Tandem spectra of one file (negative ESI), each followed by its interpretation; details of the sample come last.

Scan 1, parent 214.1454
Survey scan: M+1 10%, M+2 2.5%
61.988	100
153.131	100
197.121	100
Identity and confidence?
Tentative composition C11H20NO3-. A better scan would help confirm this. Eluted at 148 s.

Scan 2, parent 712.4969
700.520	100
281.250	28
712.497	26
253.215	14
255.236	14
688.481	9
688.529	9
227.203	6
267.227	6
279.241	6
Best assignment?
Tentative composition C37H72NNaO8P-. This ion alone may not settle the call. Much of the strong signal is not assigned to this ion. Eluted at 147 s.

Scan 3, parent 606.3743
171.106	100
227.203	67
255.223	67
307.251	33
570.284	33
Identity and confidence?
C30H57NO9P-; most likely C30H58NO9P as [M-H]-. No structure assigned. A better scan would help confirm this. Estimated probability 0.76. Eluted at 147 s.
Fragment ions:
- 307.251 C16H35O5-
- 227.203 C14H27O2-

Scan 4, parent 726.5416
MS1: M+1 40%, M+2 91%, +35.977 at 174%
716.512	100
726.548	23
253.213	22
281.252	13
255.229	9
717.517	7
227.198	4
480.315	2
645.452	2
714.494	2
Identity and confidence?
Composition C41H77NO7P-; not identified further. A better scan would help confirm this. Much of the strong signal is not assigned to this ion. Eluted at 146 s.

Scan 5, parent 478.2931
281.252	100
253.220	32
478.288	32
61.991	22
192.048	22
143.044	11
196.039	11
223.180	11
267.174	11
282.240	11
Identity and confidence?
Composition C23H45NO7P-; not identified further. Eluted at 147 s.

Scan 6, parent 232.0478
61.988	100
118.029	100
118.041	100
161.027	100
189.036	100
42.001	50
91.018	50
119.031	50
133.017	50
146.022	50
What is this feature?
Tentative composition C9H6N5O3-. Estimated probability 0.61. Eluted at 151 s.
Fragment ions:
- 118.041 C6H4N3-

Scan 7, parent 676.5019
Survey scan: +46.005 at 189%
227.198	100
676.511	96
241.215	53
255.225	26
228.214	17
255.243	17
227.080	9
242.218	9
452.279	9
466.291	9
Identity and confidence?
Tentative composition C40H71NO5P-. This ion alone may not settle the call. Eluted at 149 s.

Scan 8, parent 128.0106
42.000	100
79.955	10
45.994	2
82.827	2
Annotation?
Composition C3H2N3O3-; not identified further. Estimated probability 1.00. Eluted at 152 s.
Fragment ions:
- 42.000 CNO-

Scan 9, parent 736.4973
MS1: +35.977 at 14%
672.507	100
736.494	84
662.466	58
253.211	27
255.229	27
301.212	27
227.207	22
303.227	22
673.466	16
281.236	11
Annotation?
Composition C41H71NO8P-; not identified further. A better scan would help confirm this. Eluted at 147 s.

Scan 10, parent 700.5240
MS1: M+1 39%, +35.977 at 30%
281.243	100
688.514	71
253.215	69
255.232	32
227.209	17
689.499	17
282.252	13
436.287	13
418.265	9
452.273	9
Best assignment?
C39H75NO7P-; most likely C39H76NO7P as [M-H]-. No structure assigned. Estimated probability 0.75. Eluted at 147 s.
Fragment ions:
- 452.273 C21H43NO7P-
- 436.287 C21H43NO6P-
- 255.232 C16H31O2-
- 253.215 C16H29O2-

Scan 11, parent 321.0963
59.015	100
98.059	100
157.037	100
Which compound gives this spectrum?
Tentatively CSCCC(NC(=O)C(CCSC)NC(C)=O)C(=O)O or a related isomer (C12H22N2O4S2, [M-H]-). A better scan would help confirm this. Estimated probability 0.63. Eluted at 153 s.
Fragment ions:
- 59.015 C2H3O2-
Candidates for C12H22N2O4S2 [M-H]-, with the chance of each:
- CSCCC(NC(=O)C(CCSC)NC(C)=O)C(=O)O, p=0.63
- not listed, p=0.37

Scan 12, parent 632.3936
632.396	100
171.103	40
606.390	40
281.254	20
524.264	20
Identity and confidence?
Tentative composition C32H59NO9P-. Eluted at 147 s.
Fragment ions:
- 632.396 C32H59NO9P- (precursor)
- 171.103 C9H15O3-

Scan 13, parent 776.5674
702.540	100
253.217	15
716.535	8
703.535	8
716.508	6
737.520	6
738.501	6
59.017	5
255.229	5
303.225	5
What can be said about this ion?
Tentative composition C45H79NO7P-. A better scan would help confirm this. Eluted at 147 s.

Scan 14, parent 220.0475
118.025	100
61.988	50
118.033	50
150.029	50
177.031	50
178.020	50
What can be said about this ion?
Tentative composition C8H6N5O3-. A better scan would help confirm this. The spectrum may be mixed. Eluted at 151 s.

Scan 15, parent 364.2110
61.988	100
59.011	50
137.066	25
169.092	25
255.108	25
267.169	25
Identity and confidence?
Tentative composition C20H30NO5-. Much of the strong signal is not assigned to this ion. Eluted at 147 s.

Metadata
Sample origin: Homo sapiens
Instrument: ABI Sciex 6600 TripleTOF
Preparation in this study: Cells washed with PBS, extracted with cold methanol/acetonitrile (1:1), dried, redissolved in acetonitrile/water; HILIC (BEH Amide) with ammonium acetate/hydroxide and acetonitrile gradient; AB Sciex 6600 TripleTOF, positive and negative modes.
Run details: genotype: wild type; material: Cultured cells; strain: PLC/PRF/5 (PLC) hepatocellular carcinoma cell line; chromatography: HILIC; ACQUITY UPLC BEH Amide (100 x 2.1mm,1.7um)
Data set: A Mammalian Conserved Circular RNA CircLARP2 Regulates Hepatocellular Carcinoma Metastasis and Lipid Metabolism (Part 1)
